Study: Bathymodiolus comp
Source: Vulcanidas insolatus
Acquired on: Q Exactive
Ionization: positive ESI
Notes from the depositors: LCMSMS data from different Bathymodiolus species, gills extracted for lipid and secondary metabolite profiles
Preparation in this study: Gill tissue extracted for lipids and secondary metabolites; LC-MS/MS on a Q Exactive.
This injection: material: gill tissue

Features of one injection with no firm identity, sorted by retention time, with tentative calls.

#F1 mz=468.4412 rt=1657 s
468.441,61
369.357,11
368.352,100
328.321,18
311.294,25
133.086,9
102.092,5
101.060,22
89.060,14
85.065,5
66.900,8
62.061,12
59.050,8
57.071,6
Composition C29H58NO3+; not identified further.

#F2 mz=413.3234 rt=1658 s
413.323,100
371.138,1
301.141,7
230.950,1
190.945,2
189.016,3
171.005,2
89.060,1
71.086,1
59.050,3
Ion formula probably C22H46NaO5+. This ion alone may not settle the call.

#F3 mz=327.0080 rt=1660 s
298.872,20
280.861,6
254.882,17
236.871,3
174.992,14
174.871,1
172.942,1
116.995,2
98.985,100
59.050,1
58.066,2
Ion formula probably C9H19Cl3O4P+. Class: Organic phosphoric acids and derivatives. Estimated probability 0.66.
Ranked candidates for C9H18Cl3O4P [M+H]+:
- 0.22 Tris(1-chloro-2-propyl)phosphate, CC(CCl)OP(=O)(OC(C)CCl)OC(C)CCl
- 0.78 none of these

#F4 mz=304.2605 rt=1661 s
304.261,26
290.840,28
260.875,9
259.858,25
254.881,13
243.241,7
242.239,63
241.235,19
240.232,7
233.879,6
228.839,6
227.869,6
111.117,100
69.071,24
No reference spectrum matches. No confident formula. Small ions: 111.117 C8H15+, 69.071 C5H9+.

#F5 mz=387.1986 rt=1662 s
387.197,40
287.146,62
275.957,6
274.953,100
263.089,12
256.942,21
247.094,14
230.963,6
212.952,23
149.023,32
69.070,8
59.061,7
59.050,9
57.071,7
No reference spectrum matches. No confident formula. Small ions: 149.023 C8H5O3+, 69.070 C5H9+. Often a marker: 149.023 (phthalate); isomers are possible.

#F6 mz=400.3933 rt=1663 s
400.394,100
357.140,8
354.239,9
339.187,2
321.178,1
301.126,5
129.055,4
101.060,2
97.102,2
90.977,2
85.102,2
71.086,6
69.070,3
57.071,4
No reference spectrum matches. No confident formula. Small ions: 101.060 C5H9O2+, 97.102 C7H13+, 85.102 C6H13+, 71.086 C5H11+, 69.070 C5H9+, 57.071 C4H9+.

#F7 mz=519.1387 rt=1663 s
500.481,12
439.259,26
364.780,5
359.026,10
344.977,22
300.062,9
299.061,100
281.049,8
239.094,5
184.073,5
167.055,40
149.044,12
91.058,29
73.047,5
Reads as siloxane background ion. Estimated probability 0.95.

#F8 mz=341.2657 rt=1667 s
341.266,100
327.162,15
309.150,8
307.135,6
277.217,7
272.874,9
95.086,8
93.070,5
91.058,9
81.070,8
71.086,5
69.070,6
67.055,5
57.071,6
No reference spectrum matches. No confident formula. Small ions: 95.086 C7H11+, 93.070 C7H9+, 81.070 C6H9+, 71.086 C5H11+, 69.070 C5H9+, 67.055 C5H7+.
